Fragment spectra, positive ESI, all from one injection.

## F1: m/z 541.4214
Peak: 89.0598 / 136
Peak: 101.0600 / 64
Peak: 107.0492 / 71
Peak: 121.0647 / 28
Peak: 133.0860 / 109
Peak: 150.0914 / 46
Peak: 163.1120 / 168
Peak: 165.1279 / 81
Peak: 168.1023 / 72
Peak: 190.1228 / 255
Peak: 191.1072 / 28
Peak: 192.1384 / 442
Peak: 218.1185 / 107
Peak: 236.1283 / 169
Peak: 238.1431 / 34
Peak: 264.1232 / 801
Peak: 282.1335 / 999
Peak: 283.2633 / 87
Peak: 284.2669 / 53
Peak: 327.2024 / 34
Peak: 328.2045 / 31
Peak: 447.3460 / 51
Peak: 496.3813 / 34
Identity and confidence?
Tentative composition C30H57N2O6+. Another ion of the same compound would help confirm this. Estimated probability 0.69. RT 675 s.

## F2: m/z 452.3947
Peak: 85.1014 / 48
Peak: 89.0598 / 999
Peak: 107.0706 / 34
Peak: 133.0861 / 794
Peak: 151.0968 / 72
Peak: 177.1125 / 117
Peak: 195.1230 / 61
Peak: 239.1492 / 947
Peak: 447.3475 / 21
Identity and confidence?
Main product ions: 239.1492 C10H23O6+, 151.0968 C6H15O4+. [M+NH4]+ of C24H50O6; probably CCCCCCCCCCCCCCOCCOCCOCCOCCOCCO or a near isomer. Likely class: Organooxygen compounds. Estimated probability 0.75. RT 675 s.
Chance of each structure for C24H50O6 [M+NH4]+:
  CCCCCCCCCCCCCCOCCOCCOCCOCCOCCO 0.75
  other 0.25

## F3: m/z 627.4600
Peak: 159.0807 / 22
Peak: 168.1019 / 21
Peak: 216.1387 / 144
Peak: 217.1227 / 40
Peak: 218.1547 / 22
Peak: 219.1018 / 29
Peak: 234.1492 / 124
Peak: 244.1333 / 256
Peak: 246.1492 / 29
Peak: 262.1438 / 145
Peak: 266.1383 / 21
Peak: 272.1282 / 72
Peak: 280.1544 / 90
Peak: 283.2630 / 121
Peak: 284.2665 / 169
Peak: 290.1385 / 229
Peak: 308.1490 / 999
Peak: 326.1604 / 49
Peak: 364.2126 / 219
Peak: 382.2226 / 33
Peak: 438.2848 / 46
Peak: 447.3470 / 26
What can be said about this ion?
Candidate ion formulas, none certain: C34H63N2O8+ (score 0.16, explains 86%). RT 685 s.

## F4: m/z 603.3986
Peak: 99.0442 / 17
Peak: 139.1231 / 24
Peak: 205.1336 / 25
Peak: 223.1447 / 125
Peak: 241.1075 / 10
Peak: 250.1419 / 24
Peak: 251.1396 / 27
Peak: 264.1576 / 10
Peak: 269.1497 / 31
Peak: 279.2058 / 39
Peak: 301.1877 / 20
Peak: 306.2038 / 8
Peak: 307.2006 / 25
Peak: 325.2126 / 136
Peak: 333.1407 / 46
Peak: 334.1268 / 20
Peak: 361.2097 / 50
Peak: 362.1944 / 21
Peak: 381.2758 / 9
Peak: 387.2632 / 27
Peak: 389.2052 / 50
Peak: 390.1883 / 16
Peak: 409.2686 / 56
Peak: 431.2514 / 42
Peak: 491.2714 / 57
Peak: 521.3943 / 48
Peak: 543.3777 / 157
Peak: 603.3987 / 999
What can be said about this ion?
Neutral losses: C2H4O2 to 543.3777. Peaks explained: 325.2126 C17H29N2O4+, 223.1447 C12H19N2O2+. Likely formula C32H56N2O7 ([M+Na]+, ion C32H56N2NaO7+). Estimated probability 0.82. RT 678 s.

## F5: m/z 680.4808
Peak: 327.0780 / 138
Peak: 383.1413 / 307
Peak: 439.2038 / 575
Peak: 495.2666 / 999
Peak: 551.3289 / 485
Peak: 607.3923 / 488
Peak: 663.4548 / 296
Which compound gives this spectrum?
Neutral losses: NH3 to 663.4548. Peaks explained: 663.4548 C42H64O4P+, 607.3923 C38H56O4P+, 551.3289 C34H48O4P+, 495.2666 C30H40O4P+, 439.2038 C26H32O4P+, 383.1413 C22H24O4P+. Likely Tris(2,4-di-tert-butylphenyl)phosphate, CC(C)(C)c1ccc(OP(=O)(Oc2ccc(C(C)(C)C)cc2C(C)(C)C)Oc2ccc(C(C)(C)C)cc2C(C)(C)C)c(C(C)(C)C)c1 (C42H63O4P, [M+NH4]+). Likely class: Organic phosphoric acids and derivatives. Estimated probability 0.84. RT 683 s.
Chance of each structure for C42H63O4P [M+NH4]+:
  Tris(2,4-di-tert-butylphenyl)phosphate, CC(C)(C)c1ccc(OP(=O)(Oc2ccc(C(C)(C)C)cc2C(C)(C)C)Oc2ccc(C(C)(C)C)cc2C(C)(C)C)c(C(C)(C)C)c1 0.84
  other 0.16

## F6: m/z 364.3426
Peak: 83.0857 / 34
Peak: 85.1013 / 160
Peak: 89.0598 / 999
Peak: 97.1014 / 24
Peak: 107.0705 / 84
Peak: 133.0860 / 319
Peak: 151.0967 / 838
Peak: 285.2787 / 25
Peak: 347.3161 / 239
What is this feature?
Neutral losses: NH3 to 347.3161. [M+NH4]+ of C20H42O4; a weak lead is 2-[2-(2-tetradecoxyethoxy)ethoxy]ethanol, CCCCCCCCCCCCCCOCCOCCOCCO or something close to it. Likely class: Organooxygen compounds. Estimated probability 0.61. RT 682 s.
Chance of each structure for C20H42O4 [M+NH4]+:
  2-[2-(2-tetradecoxyethoxy)ethoxy]ethanol, CCCCCCCCCCCCCCOCCOCCOCCO 0.61
  other 0.39

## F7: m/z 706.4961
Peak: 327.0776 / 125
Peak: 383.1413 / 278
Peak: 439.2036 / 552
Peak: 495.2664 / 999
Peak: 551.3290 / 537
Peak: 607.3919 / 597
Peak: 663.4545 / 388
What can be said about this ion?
Candidate ion formulas, none certain: C44H69NO4P+ (score 0.10, explains 100%). RT 691 s.

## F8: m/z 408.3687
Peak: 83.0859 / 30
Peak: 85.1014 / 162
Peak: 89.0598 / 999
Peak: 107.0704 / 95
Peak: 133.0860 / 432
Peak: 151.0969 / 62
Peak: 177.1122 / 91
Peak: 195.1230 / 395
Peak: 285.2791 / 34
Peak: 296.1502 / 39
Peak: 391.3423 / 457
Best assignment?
Neutral losses: NH3 to 391.3423. Fragments: 391.3423 C22H47O5+, 195.1230 C8H19O5+, 107.0704 C4H11O3+, 85.1014 C6H13+. [M+NH4]+ of C22H46O5; a weak lead is 2-[2-[2-(2-tetradecoxyethoxy)ethoxy]ethoxy]ethanol, CCCCCCCCCCCCCCOCCOCCOCCOCCO or something close to it. Likely class: Organooxygen compounds. Estimated probability 0.69. RT 682 s.
Chance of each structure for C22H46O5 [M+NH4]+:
  2-[2-[2-(2-tetradecoxyethoxy)ethoxy]ethoxy]ethanol, CCCCCCCCCCCCCCOCCOCCOCCOCCO 0.69
  other 0.31

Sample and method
Organism: Pseudo-nitzschia delicatissima
Instrument: Q-Exactive
This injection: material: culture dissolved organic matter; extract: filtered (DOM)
Data set: Pseudonitzschia Metabolomes
Tags: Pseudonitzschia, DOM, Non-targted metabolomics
